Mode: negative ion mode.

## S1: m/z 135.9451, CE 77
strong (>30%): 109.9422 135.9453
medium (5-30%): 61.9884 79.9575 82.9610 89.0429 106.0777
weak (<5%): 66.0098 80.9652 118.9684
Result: Likely inorganic or metal-containing ion. The spectrum may be mixed. Elutes at 1.0 min.

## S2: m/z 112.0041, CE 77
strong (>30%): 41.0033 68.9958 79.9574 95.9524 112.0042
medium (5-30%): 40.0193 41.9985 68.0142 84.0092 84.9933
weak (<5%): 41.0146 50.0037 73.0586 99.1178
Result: Precursor loses HCN to 84.9933, CO to 84.0092. By mass alone: 84.0092 C3H2NO2-, 68.0142 C3H2NO-, 41.0033 C2HO-, 40.0193 C2H2N-. Elutes at 1.0 min.

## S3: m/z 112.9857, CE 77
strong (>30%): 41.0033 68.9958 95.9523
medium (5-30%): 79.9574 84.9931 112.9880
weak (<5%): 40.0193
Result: Precursor loses CO2 to 68.9958. By mass alone: 41.0033 C2HO-. The spectrum may be mixed. Elutes at 1.0 min.

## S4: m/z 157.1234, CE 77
strong (>30%): 157.1234 [C9H17O2- (precursor)]
medium (5-30%): 59.0139 [C2H3O2- (C7H14 lost)]
weak (<5%): 112.9227
Result: C9H17O2-; most likely C9H18O2 as [M-H]-. No structure assigned. Elutes at 1.0 min.
Candidates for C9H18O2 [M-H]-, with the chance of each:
- 3-ethyl-3,4-dimethylpentanoic acid, CCC(C)(CC(=O)O)C(C)C 0.04
- 3,5,5-trimethyl-hexanoic acid, CC(CC(=O)O)CC(C)(C)C 0.04
- Heptyl acetate, CCCCCCCOC(C)=O 0.04
- something else 0.88

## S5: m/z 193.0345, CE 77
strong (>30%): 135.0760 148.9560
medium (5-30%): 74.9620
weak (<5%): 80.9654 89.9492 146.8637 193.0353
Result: Likely inorganic or metal-containing ion. The spectrum may be mixed. Elutes at 1.0 min.

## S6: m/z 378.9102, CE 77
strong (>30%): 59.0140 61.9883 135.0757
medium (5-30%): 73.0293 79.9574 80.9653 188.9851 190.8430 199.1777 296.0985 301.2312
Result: Composition C14H7Cl4O4-; not identified further. This ion alone may not settle the call. Much of the strong signal is not assigned to this ion. Elutes at 1.0 min.

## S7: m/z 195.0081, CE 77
strong (>30%): 79.9574 80.9652 [HO3S-] 135.0760
medium (5-30%): 61.9884 76.9591 93.9732 106.9809 [C2H3O3S- (C2H4N2O2 lost)] 119.9763 [C2H2NO3S- (C2H5NO2 lost)] 122.9761 [C2H3O4S- (C2H4N2O lost)] 130.9928 [C3H3N2O2S- (CH2O2 + H2O lost)] 132.8681 136.9789 137.9869 [C2H4NO4S- (C2H3NO lost)] 195.0084 [C4H7N2O5S- (precursor)]
Result: C4H7N2O5S-; most likely C4H8N2O5S as [M-H]-. No structure assigned. Elutes at 1.0 min.

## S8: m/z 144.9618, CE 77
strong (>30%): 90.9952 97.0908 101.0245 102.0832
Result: Tentative composition C6H3Cl2-. May be an in-source fragment. Much of the strong signal is not assigned to this ion. Elutes at 1.0 min.

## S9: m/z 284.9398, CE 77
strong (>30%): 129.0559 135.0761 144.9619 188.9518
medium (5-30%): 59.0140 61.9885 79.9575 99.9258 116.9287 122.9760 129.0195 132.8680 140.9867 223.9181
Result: Likely inorganic or metal-containing ion. This scan alone may not settle the call. Elutes at 1.1 min.

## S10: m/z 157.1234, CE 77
strong (>30%): 157.1234 [C9H17O2- (precursor)]
medium (5-30%): 59.0139 [C2H3O2- (C7H14 lost)]
weak (<5%): 112.9224
Result: C9H17O2-; most likely C9H18O2 as [M-H]-. No structure assigned. Elutes at 1.1 min.
Candidates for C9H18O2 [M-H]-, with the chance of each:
- 3-ethyl-3,4-dimethylpentanoic acid, CCC(C)(CC(=O)O)C(C)C 0.04
- 3,5,5-trimethyl-hexanoic acid, CC(CC(=O)O)CC(C)(C)C 0.04
- Heptyl acetate, CCCCCCCOC(C)=O 0.04
- something else 0.88

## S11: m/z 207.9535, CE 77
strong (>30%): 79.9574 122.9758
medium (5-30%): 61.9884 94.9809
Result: Likely inorganic or metal-containing ion. Elutes at 1.1 min.

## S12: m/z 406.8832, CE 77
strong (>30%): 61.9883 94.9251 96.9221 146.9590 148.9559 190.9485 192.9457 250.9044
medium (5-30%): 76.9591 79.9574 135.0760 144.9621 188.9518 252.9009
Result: Likely inorganic or metal-containing ion. Elutes at 1.1 min.

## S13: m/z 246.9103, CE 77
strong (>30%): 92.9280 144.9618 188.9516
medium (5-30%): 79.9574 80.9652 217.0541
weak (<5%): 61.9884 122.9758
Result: Likely inorganic or metal-containing ion. Elutes at 1.1 min.

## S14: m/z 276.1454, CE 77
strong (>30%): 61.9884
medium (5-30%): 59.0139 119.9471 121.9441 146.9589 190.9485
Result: By mass alone: 59.0139 C2H3O2-. Candidate ion formulas, none certain: C12H22NO6- 0.71. The spectrum may be mixed. Elutes at 1.1 min.

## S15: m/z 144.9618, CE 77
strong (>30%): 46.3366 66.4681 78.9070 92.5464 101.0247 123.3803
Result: Composition C6H3Cl2-; not identified further. May be an in-source fragment. Much of the strong signal is not assigned to this ion. Elutes at 1.1 min.

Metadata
Source: Mus musculus
MS platform: Thermo orbitrap exploris 240
Material: differentiated brown adipocytes
Time: 6 h
Genotype: control (empty vector)
Treatment: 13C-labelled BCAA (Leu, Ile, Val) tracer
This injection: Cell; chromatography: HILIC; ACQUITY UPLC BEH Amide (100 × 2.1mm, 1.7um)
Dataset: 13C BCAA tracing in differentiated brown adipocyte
